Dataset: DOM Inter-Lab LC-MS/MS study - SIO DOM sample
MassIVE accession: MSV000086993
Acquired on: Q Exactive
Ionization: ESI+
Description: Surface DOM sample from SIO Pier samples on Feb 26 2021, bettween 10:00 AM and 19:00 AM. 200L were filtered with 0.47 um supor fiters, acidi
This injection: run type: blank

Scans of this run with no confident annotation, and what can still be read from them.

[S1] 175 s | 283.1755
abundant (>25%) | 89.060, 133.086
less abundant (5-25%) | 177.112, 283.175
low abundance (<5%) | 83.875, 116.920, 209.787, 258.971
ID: [M+H]+ of C12H26O7, probably Hexaethylene glycol, OCCOCCOCCOCCOCCOCCO. (p = 0.82).
Annotated peaks: 89.060 C4H9O2+ loss of C8H18O5; 133.086 C6H13O3+ loss of C6H14O4; 177.112 C8H17O4+ loss of C4H10O3; 283.175 C12H27O7+ (precursor)
Chance of each structure for C12H26O7 [M+H]+: Hexaethylene glycol, OCCOCCOCCOCCOCCOCCO: 0.82; something else: 0.18

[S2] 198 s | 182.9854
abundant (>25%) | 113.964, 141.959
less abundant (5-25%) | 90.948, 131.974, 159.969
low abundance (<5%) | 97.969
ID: Reads as inorganic or metal-containing ion. (p = 0.80)

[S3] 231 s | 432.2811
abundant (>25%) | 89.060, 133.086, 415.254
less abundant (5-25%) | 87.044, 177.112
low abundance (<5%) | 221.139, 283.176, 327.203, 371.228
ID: [M+NH4]+ of C18H38O10, probably Nonaethylene glycol, OCCOCCOCCOCCOCCOCCOCCOCCOCCO. Class: Organooxygen compounds. (p = 0.88).
Annotated peaks: 87.044 C4H7O2+; 89.060 C4H9O2+; 133.086 C6H13O3+; 177.112 C8H17O4+; 415.254 C18H39O10+ loss of NH3
Chance of each structure for C18H38O10 [M+NH4]+: Nonaethylene glycol, OCCOCCOCCOCCOCCOCCOCCOCCOCCO: 0.88; something else: 0.12

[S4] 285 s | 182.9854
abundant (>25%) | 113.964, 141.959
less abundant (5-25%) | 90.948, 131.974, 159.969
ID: Reads as inorganic or metal-containing ion. (p = 0.80)

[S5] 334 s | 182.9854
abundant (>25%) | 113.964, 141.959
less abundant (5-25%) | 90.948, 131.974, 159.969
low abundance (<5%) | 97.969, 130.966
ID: Reads as inorganic or metal-containing ion. (p = 0.80)

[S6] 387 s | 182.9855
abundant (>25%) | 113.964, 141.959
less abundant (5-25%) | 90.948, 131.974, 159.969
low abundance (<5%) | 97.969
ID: Reads as inorganic or metal-containing ion. (p = 0.80)

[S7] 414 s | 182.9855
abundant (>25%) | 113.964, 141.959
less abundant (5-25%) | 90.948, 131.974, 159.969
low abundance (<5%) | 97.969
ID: Reads as inorganic or metal-containing ion. (p = 0.80)

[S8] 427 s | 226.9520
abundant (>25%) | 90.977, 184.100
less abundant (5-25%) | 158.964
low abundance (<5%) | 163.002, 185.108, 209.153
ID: Reads as inorganic or metal-containing ion. (p = 0.80)

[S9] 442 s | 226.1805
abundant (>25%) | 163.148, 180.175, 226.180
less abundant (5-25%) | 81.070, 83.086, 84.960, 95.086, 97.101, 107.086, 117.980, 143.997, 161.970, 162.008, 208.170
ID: Best ion formula, uncertain: C13H24NO2+. (p = 0.80).
Annotated peaks: 81.070 C6H9+ loss of C7H15NO2; 83.086 C6H11+ loss of C7H13NO2; 95.086 C7H11+ loss of C6H13NO2; 97.101 C7H13+ loss of C6H11NO2; 107.086 C8H11+ loss of C5H13NO2; 163.148 C12H19+ loss of CH5NO2; 180.175 C12H22N+ loss of CH2O2; 208.170 C13H22NO+ loss of H2O; 226.180 C13H24NO2+ (precursor)

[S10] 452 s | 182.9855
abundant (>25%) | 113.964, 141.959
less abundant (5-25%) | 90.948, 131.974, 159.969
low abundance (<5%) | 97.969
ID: Reads as inorganic or metal-containing ion. (p = 0.80)

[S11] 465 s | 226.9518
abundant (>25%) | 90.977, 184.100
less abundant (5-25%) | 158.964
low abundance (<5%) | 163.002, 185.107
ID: Reads as inorganic or metal-containing ion. (p = 0.80)

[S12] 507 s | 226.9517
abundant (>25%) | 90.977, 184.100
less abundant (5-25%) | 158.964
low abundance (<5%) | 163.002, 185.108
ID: Reads as inorganic or metal-containing ion. (p = 0.80)

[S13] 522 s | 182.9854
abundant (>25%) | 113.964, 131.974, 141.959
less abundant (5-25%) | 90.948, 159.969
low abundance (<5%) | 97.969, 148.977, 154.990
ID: Reads as inorganic or metal-containing ion. (p = 0.80)

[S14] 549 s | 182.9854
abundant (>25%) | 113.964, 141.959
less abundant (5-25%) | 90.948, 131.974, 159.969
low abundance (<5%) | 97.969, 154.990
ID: Reads as inorganic or metal-containing ion. (p = 0.80)

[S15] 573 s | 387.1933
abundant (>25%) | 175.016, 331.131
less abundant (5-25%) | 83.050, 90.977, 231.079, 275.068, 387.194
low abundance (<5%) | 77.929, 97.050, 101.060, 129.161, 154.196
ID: Precursor loses C4H8 to 331.131. Candidate ion formulas, none certain: C19H32O6P+ (73% of fragment height). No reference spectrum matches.

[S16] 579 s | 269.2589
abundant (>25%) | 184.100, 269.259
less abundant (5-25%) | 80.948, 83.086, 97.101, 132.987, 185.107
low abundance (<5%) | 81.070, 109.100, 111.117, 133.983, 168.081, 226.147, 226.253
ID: Fragments with one fitting formula: 97.101 C7H13+, 83.086 C6H11+. Formula: undetermined. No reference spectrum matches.

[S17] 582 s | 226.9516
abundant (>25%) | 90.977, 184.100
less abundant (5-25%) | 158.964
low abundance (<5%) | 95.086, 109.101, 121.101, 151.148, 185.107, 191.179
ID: Reads as inorganic or metal-containing ion. (p = 0.80)

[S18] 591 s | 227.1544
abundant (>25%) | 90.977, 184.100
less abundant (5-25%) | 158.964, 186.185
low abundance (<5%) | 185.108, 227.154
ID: Ion formula C15H19N2+; adduct and structure open. Some main peaks are unassigned, so the spectrum may be mixed.

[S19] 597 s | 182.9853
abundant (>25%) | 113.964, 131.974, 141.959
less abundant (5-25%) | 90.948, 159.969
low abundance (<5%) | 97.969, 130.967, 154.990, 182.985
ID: Reads as inorganic or metal-containing ion. (p = 0.80)

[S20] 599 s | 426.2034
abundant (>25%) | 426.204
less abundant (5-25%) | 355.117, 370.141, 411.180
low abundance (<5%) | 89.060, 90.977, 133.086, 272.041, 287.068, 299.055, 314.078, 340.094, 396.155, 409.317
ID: Precursor loses C4H8 to 370.141. Candidate ion formulas, none certain: C23H28N3O5+ (92% of fragment height). The first would be C23H27N3O5 as [M+H]+. Assuming C23H28N3O5+: assigned ions: 396.155 C21H22N3O5+, 370.141 C19H20N3O5+, 340.094 C17H14N3O5+, 314.078 C15H12N3O5+, 287.068 C14H11N2O5+. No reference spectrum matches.

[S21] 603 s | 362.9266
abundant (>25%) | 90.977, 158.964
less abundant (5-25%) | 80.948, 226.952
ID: Likely salt cluster ion: C5H5O10Na6+. (p = 0.94)

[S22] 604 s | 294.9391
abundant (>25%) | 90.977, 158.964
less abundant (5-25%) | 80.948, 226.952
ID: Reads as inorganic or metal-containing ion. (p = 0.80)

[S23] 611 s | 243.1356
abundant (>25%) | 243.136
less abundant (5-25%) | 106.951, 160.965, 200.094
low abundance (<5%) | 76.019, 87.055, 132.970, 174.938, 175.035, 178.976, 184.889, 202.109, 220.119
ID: Ion formula C14H20NaO2+; adduct and structure open. This ion alone may not settle the call.

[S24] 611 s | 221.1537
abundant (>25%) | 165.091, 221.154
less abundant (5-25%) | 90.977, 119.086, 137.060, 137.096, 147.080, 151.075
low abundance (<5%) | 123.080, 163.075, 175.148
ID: [M+H]+ of C14H20O2; best candidate, uncertain: 2,6-Di-tert-butyl-1,4-benzoquinone, CC(C)(C)C1=CC(=O)C=C(C(C)(C)C)C1=O. (p = 0.64).
Annotated peaks: 119.086 C9H11+ loss of C5H10O2; 123.080 C8H11O+ loss of C6H10O; 137.060 C8H9O2+ loss of C6H12; 137.096 C9H13O+ loss of C5H8O; 147.080 C10H11O+ loss of C4H10O; 151.075 C9H11O2+ loss of C5H10; 165.091 C10H13O2+ loss of C4H8; 175.148 C13H19+ loss of CH2O2; 221.154 C14H21O2+ (precursor)
Chance of each structure for C14H20O2 [M+H]+: 2,6-Di-tert-butyl-1,4-benzoquinone, CC(C)(C)C1=CC(=O)C=C(C(C)(C)C)C1=O: 0.64; CC(C)(C)C1=CC(=O)C(C(C)(C)C)=CC1=O: 0.07; 2,2,5,7,8-Pentamethyl-6-chromanol, Cc1c(C)c2c(c(C)c1O)CCC(C)(C)O2: 0.06; 2,6-di(butan-2-yl)cyclohexa-2,5-diene-1,4-dione, CCC(C)C1=CC(=O)C=C(C(C)CC)C1=O: 0.04; something else: 0.19

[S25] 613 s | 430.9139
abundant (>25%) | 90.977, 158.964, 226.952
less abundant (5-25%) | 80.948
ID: Reads as inorganic or metal-containing ion. (p = 0.80)

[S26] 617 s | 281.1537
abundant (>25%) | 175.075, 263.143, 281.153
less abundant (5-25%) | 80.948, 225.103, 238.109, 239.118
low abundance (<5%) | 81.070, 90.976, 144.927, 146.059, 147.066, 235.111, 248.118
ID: Ion C19H21O2+, likely [M+H]+ of C19H20O2; structure open. (p = 0.81).
Annotated peaks: 175.075 C11H11O2+ loss of C8H10; 263.143 C19H19O+ loss of H2O; 281.153 C19H21O2+ (precursor)

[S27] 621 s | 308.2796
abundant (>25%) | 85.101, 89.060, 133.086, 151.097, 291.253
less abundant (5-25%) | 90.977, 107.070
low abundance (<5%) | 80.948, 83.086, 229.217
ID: Tentatively 2-[2-(2-decoxyethoxy)ethoxy]ethanol, CCCCCCCCCCOCCOCCOCCO or a related isomer (C16H34O4, [M+NH4]+). Class: Organooxygen compounds. (p = 0.56).
Annotated peaks: 85.101 C6H13+; 107.070 C4H11O3+; 151.097 C6H15O4+ loss of C10H23N; 291.253 C16H35O4+ loss of NH3
Chance of each structure for C16H34O4 [M+NH4]+: 2-[2-(2-decoxyethoxy)ethoxy]ethanol, CCCCCCCCCCOCCOCCOCCO: 0.56; 2-[2-[2-(8-methylnonoxy)ethoxy]ethoxy]ethanol, CC(C)CCCCCCCOCCOCCOCCO: 0.11; something else: 0.33

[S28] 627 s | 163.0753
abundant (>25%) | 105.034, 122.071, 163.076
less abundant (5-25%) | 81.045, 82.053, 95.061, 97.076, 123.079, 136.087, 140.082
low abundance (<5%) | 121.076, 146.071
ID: Ion formula C10H11O2+; adduct and structure open.

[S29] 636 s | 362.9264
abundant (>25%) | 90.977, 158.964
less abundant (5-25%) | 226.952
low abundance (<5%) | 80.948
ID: Reads as inorganic or metal-containing ion. (p = 0.80)
